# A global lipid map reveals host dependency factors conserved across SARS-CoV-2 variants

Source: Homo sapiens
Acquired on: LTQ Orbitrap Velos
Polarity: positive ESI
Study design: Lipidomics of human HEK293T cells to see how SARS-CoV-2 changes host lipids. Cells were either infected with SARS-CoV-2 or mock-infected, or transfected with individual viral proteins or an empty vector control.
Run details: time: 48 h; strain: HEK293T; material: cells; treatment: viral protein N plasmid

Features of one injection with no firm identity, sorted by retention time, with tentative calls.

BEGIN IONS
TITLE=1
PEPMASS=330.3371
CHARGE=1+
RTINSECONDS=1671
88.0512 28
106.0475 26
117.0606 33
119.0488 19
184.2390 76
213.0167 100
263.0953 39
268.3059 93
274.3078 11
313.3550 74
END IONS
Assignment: Best ion formula, uncertain: C20H44NO2+. Some main peaks are unassigned, so the spectrum may be mixed.

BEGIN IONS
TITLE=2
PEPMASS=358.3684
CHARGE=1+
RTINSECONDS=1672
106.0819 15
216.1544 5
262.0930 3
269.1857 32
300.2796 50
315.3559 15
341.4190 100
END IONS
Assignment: Best ion formula, uncertain: C22H48NO2+.

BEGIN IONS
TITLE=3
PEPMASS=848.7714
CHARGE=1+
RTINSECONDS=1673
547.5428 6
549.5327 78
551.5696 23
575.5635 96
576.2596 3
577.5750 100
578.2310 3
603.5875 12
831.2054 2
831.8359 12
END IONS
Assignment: Best ion formula, uncertain: C53H102NO6+. A better scan would help confirm this.

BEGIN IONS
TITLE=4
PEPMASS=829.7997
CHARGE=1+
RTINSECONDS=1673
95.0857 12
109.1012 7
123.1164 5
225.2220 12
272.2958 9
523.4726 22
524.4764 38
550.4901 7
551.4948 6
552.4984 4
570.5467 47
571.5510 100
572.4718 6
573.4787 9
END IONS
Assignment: By mass alone: 109.1012 C8H13+, 95.0857 C7H11+. Formula: undetermined. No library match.

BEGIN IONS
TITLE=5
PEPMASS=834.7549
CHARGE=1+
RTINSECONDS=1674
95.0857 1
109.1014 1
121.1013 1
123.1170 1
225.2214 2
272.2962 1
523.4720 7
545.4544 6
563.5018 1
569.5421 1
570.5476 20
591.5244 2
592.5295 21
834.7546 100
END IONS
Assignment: Best ion formula, uncertain: C52H100NO6+. A better scan would help confirm this. Estimated probability 0.77.
Peak assignments: 95.0857: C7H11+; 123.1170: C9H15+; 225.2214: C15H29O+; 523.4720: C33H63O4+; 570.5476: C35H72NO4+; 592.5295: C37H70NO4+; 834.7546: C52H100NO6+ precursor

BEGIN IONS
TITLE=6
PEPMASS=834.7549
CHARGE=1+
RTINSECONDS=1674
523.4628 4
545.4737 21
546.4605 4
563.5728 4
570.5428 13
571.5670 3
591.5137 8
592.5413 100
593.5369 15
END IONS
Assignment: Best ion formula, uncertain: C52H100NO6+.

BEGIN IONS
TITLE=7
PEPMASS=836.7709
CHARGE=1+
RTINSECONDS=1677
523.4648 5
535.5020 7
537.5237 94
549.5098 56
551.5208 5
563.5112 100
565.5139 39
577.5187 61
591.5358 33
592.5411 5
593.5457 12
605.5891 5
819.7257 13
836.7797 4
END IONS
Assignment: Best ion formula, uncertain: C52H102NO6+. A better scan would help confirm this.

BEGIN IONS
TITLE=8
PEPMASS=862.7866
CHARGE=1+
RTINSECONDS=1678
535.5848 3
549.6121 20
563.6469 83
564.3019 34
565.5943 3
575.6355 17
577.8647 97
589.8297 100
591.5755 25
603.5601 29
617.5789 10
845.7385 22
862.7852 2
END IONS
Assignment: Best ion formula, uncertain: C54H104NO6+. Some main peaks are unassigned, so the spectrum may be mixed.

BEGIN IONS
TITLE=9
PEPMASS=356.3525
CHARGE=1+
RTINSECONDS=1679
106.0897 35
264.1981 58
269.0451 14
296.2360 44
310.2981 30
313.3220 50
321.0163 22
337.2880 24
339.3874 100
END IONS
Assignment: Best ion formula, uncertain: C22H46NO2+. Some main peaks are unassigned, so the spectrum may be mixed.

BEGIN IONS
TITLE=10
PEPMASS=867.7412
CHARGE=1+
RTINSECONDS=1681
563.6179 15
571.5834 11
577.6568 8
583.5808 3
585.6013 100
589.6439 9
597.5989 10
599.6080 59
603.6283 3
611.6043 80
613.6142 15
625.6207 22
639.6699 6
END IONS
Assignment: Ion formula C54H100NaO6+; adduct and structure open. A better scan would help confirm this.

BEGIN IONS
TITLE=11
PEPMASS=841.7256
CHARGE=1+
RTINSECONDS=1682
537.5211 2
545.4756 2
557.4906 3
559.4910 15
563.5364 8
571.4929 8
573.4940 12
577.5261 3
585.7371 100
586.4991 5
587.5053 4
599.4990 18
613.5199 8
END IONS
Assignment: Ion formula C52H98NaO6+; adduct and structure open. A better scan would help confirm this. Some main peaks are unassigned, so the spectrum may be mixed.

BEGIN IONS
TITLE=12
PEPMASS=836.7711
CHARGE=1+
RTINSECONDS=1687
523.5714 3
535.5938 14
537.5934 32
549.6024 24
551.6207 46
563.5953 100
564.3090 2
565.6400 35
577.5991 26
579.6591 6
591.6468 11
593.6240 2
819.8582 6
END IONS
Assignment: Best ion formula, uncertain: C52H102NO6+.

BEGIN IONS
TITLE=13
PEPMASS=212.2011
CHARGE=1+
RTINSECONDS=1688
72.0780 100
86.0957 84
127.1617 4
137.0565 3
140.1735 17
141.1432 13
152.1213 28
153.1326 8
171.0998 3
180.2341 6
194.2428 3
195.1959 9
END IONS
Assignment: Ion C13H26NO+, likely [M+H]+ of C13H25NO; structure open. Some main peaks are unassigned, so the spectrum may be mixed.

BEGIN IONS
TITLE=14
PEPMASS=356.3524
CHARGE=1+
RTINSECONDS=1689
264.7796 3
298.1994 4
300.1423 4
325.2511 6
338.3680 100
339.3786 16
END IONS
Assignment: Ion formula C22H46NO2+; adduct and structure open. Some main peaks are unassigned, so the spectrum may be mixed.

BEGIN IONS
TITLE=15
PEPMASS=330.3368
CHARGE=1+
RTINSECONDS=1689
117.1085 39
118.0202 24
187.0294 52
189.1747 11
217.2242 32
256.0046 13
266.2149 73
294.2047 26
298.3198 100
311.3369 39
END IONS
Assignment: Best ion formula, uncertain: C20H44NO2+. Some main peaks are unassigned, so the spectrum may be mixed.
